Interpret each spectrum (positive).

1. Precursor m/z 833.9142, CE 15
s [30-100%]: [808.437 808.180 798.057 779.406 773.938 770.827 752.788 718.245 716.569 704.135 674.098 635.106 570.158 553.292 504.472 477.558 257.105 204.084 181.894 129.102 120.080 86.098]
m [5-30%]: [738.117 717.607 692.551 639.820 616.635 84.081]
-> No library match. No formula scored well. Low-mass fragments fit 129.102 C6H13N2O+, 120.080 C8H10N+, 84.081 C5H10N+. Often a marker: 120.080 (phenylalanine immonium), 84.081 (lysine or pipecolate immonium); isomers are possible. The spectrum may be mixed. Eluted at 384 s.

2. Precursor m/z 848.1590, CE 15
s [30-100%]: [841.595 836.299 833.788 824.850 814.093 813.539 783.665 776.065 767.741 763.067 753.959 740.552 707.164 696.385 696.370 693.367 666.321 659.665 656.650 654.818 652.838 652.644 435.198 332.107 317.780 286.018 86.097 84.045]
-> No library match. No formula scored well. Low-mass fragments fit 86.097 C5H12N+, 84.045 C4H6NO+. Often a marker: 86.097 (leucine or isoleucine immonium), 84.045 (glutamate or glutamine fragment); isomers are possible. The spectrum may be mixed. Eluted at 392 s.

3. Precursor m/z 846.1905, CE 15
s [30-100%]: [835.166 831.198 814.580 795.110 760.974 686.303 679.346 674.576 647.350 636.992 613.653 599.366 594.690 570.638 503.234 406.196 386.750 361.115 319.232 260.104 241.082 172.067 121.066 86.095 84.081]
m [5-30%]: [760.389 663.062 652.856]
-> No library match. No formula scored well. Low-mass fragments fit 86.095 C5H12N+, 84.081 C5H10N+. Often a marker: 86.095 (leucine or isoleucine immonium), 84.081 (lysine or pipecolate immonium); isomers are possible. The spectrum may be mixed. Eluted at 398 s.

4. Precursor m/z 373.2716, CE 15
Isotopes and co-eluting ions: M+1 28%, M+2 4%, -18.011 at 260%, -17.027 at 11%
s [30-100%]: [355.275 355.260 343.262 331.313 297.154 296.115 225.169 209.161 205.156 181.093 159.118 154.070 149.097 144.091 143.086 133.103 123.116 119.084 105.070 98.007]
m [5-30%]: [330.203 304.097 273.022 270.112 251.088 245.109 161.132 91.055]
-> Best ion formula, uncertain: C24H37O3+. Much of the strong signal is not assigned to this ion. Eluted at 400 s.

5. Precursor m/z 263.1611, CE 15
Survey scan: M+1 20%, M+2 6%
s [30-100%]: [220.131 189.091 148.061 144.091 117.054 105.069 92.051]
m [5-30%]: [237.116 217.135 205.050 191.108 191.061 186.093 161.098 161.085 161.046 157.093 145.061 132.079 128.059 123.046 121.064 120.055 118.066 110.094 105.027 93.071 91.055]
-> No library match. No formula scored well. Low-mass fragments fit 120.055 C6H6N3+, 117.054 C5H9O3+. Eluted at 401 s.

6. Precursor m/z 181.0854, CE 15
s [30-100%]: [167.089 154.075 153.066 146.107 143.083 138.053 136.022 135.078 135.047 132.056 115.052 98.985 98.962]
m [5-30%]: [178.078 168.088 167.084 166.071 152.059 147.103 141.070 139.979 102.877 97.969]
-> Best ion formula, uncertain: C10H13O3+. May be an in-source fragment. Much of the strong signal is not assigned to this ion. The spectrum may be mixed. Eluted at 410 s.

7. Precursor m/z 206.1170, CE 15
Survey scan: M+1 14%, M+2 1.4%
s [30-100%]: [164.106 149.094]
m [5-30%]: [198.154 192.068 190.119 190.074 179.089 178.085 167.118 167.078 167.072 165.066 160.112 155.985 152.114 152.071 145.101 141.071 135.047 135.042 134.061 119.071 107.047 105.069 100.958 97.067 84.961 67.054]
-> Composition C12H16NO2+; not identified further. A better scan would help confirm this. Eluted at 419 s.

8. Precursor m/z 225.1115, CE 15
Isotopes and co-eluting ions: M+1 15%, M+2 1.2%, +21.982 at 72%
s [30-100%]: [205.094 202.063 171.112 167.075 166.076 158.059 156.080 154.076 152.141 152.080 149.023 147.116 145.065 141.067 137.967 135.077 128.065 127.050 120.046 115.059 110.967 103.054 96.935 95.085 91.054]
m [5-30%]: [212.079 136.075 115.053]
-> Best ion formula, uncertain: C12H17O4+. This spectrum alone may not be enough to confirm it. Much of the strong signal is not assigned to this ion. Eluted at 422 s.

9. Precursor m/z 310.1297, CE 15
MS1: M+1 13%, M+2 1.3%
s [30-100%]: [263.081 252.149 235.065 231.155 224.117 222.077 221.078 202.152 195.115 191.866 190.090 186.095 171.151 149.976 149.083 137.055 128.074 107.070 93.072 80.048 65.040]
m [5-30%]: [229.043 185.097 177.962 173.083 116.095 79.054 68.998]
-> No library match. No formula scored well. Low-mass fragments fit 107.070 C4H11O3+, 79.054 C6H7+. Eluted at 427 s.

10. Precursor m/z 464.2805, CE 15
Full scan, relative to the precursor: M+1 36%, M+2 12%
s [30-100%]: [464.281 [C26H42NO4S+ (precursor)] 357.673 339.266 [C24H35O+ (C2H7NO3S lost)] 321.259 215.179 [C16H23+] 201.163 [C15H21+] 189.163 [C14H21+] 187.149 [C14H19+] 175.147 [C13H19+] 163.147 [C12H19+] 161.130 149.135 147.115 131.085 [C10H11+] 126.022 [C2H8NO3S+] 121.105 119.086 [C9H11+] 107.086 [C8H11+]]
m [5-30%]: [384.069 321.254 243.211 [C18H27+] 239.178 [C18H23+] 161.094 159.115 128.021 121.099 105.072 93.071 [C7H9+]]
-> Best ion formula, uncertain: C26H42NO4S+. Confidence 0.83. Eluted at 452 s.

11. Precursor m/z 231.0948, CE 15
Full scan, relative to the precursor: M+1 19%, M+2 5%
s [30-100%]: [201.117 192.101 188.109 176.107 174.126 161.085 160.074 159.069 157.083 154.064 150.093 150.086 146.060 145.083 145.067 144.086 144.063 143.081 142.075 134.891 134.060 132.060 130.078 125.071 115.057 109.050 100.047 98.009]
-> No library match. No formula scored well. Eluted at 457 s.

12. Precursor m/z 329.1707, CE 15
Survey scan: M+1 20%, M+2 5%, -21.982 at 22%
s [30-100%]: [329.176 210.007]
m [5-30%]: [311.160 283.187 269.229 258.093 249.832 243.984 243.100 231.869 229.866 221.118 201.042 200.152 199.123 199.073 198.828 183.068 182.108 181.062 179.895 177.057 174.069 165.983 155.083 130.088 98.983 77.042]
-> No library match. No formula scored well. Losses from the precursor: H2O to 311.160. Eluted at 459 s.

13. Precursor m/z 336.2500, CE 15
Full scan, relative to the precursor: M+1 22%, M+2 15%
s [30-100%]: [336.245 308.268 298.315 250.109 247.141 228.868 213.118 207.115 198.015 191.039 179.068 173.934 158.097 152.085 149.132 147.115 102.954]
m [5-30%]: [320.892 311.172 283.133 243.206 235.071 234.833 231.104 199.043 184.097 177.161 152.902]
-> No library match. No formula scored well. Eluted at 471 s.

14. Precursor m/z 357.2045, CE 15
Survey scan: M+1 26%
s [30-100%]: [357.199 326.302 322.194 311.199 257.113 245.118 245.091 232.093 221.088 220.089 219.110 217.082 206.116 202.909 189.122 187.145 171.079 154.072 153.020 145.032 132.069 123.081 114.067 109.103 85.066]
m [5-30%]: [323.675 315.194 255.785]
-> Best ion formula, uncertain: C22H29O4+. Much of the strong signal is not assigned to this ion. Eluted at 473 s.

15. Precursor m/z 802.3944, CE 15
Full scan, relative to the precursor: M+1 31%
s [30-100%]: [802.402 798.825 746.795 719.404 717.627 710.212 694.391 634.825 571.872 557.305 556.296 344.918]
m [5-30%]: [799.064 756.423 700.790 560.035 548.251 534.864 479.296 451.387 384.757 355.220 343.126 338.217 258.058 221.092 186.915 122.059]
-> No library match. No formula scored well. Eluted at 491 s.

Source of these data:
Acquired on: Waters SYNAPT G2-S
